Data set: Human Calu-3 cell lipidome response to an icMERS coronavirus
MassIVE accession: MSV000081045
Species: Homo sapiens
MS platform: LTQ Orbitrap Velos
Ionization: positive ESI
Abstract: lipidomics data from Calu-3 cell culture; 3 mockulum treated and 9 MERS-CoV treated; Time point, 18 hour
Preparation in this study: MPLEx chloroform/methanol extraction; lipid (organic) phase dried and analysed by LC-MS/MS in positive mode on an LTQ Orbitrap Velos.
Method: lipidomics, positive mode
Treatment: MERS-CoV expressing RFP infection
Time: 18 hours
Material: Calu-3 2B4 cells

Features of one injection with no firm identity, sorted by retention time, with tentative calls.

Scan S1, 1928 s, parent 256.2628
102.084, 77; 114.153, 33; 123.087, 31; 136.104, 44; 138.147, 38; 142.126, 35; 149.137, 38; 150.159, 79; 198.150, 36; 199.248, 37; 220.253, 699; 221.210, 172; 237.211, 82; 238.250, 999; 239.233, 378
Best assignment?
The ion is C16H34NO+.

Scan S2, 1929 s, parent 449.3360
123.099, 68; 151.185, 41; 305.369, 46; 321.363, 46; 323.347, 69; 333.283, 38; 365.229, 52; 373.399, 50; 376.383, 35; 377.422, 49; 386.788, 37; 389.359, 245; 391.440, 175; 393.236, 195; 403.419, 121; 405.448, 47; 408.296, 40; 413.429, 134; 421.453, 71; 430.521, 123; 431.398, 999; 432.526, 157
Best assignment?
Best ion formula, uncertain: C26H45N2O4+. This scan alone may not settle the call. Much of the strong signal is not assigned to this ion.

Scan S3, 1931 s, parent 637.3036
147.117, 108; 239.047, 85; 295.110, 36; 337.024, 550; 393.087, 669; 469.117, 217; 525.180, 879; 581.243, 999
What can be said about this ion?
Precursor loses C4H8 to 581.243. Best ion formula, uncertain: C33H51O8P2+. Estimated probability 0.58.
Chance of each structure for C33H50O8P2 [M+H]+: CC(C)(C)c1ccc(OP2(=O)OCC3(CO2)COP(=O)(Oc2ccc(C(C)(C)C)cc2C(C)(C)C)OC3)c(C(C)(C)C)c1: 0.28; other: 0.72

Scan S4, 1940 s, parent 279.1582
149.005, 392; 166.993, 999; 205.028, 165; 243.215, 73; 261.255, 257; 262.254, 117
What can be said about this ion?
The ion is C16H23O4+. This scan alone may not settle the call. Much of the strong signal is not assigned to this ion.

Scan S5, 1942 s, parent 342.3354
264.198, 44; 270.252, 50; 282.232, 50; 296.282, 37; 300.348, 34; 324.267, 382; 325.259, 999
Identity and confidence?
The ion is C21H44NO2+. This scan alone may not settle the call. Much of the strong signal is not assigned to this ion.

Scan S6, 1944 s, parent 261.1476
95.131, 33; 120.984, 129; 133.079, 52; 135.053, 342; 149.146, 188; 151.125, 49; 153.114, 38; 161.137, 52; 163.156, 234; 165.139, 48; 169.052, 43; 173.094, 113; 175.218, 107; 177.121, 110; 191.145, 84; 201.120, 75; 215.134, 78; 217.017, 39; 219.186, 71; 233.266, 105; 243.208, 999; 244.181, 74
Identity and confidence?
Best ion formula, uncertain: C16H21O3+. This scan alone may not settle the call. Much of the strong signal is not assigned to this ion.

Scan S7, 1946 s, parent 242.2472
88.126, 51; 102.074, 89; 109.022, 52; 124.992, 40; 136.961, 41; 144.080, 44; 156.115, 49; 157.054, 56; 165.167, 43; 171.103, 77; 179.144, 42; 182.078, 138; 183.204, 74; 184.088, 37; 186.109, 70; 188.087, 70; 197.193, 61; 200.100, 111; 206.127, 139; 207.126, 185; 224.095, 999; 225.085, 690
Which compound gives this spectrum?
Best ion formula, uncertain: C15H32NO+. This scan alone may not settle the call. Much of the strong signal is not assigned to this ion.

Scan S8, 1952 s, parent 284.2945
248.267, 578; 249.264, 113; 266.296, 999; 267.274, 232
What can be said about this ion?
Best ion formula, uncertain: C18H38NO+. This scan alone may not settle the call. Much of the strong signal is not assigned to this ion.

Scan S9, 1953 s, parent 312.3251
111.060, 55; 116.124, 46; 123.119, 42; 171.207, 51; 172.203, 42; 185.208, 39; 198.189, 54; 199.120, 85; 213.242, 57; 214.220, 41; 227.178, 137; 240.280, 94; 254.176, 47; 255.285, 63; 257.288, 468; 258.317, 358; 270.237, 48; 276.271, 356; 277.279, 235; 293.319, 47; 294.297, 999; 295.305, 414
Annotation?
Best ion formula, uncertain: C20H42NO+. Much of the strong signal is not assigned to this ion.

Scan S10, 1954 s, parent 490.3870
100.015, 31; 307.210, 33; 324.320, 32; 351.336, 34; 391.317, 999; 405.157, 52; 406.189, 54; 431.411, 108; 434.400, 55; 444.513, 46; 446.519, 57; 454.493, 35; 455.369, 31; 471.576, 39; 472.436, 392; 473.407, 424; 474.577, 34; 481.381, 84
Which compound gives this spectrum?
Best ion formula, uncertain: C30H52NO4+.

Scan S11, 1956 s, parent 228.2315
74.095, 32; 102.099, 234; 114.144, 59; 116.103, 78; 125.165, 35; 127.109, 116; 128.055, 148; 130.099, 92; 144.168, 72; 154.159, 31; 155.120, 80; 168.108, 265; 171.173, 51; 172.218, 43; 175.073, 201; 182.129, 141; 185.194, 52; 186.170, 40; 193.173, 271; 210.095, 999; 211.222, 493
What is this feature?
Best ion formula, uncertain: C14H30NO+. Much of the strong signal is not assigned to this ion.

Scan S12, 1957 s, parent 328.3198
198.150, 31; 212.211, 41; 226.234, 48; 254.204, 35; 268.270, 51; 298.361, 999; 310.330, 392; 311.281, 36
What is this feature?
Best ion formula, uncertain: C20H42NO2+. Much of the strong signal is not assigned to this ion.

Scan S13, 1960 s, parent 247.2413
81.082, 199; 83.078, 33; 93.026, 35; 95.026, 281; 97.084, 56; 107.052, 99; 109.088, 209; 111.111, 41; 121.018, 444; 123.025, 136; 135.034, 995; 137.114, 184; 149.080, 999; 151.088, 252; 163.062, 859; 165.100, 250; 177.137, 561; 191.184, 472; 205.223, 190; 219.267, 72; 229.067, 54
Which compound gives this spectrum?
The ion is C18H31+. This scan alone may not settle the call. Much of the strong signal is not assigned to this ion.

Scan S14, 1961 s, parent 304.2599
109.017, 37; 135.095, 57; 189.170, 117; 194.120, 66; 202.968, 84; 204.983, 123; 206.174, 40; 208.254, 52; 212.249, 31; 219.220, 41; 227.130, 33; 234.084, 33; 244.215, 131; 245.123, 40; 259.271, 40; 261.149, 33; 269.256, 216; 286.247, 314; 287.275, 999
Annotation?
Best ion formula, uncertain: C18H35NNaO+. This ion alone may not settle the call. Much of the strong signal is not assigned to this ion.

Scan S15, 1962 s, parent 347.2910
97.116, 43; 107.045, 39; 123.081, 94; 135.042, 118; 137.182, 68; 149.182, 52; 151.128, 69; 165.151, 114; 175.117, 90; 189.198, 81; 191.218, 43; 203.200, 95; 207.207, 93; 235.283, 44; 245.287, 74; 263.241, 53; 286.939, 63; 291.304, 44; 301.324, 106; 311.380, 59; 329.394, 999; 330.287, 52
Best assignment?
Best ion formula, uncertain: C21H40NaO2+. This ion alone may not settle the call. Much of the strong signal is not assigned to this ion.

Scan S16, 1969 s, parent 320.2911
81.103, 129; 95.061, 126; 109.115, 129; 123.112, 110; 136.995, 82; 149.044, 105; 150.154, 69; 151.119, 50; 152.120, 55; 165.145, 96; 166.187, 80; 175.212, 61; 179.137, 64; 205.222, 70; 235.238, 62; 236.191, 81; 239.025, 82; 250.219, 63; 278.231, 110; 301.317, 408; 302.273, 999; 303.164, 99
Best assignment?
Best ion formula, uncertain: C19H39NNaO+. This ion alone may not settle the call. Much of the strong signal is not assigned to this ion.

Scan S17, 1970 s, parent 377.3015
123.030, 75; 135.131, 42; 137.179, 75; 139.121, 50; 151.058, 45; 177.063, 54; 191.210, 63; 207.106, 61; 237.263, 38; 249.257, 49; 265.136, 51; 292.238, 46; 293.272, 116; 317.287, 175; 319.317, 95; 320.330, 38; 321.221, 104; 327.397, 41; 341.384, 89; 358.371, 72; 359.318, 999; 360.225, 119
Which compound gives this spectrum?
Best ion formula, uncertain: C22H42NaO3+. This ion alone may not settle the call. Much of the strong signal is not assigned to this ion.

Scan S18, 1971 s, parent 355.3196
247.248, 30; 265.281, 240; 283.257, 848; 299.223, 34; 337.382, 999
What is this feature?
The ion is C22H43O3+. This scan alone may not settle the call. Much of the strong signal is not assigned to this ion.

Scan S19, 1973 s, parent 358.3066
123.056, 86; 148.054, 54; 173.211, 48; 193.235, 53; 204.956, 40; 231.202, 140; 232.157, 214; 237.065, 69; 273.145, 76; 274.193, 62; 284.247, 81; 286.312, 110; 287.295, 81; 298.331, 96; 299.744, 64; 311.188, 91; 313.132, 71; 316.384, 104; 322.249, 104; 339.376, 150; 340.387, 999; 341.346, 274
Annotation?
Best ion formula, uncertain: C22H41NNaO+. This ion alone may not settle the call. Much of the strong signal is not assigned to this ion.

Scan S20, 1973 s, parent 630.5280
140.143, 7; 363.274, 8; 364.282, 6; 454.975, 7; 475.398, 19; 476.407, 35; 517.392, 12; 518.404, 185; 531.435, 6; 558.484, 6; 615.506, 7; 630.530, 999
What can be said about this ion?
Likely inorganic or metal-containing ion. This scan alone may not settle the call. Estimated probability 0.78.

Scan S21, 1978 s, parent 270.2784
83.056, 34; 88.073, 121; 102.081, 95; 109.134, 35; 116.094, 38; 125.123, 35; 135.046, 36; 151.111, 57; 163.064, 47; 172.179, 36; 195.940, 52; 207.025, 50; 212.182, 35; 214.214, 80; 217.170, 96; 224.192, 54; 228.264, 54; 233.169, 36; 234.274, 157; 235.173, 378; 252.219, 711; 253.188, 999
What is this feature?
Best ion formula, uncertain: C17H36NO+. This scan alone may not settle the call. Much of the strong signal is not assigned to this ion.

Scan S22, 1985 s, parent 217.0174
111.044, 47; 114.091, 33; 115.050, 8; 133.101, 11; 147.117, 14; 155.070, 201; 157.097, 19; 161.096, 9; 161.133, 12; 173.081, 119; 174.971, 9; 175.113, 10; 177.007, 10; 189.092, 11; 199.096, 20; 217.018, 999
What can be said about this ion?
Fragments with one fitting formula: 111.044 C6H7O2+.
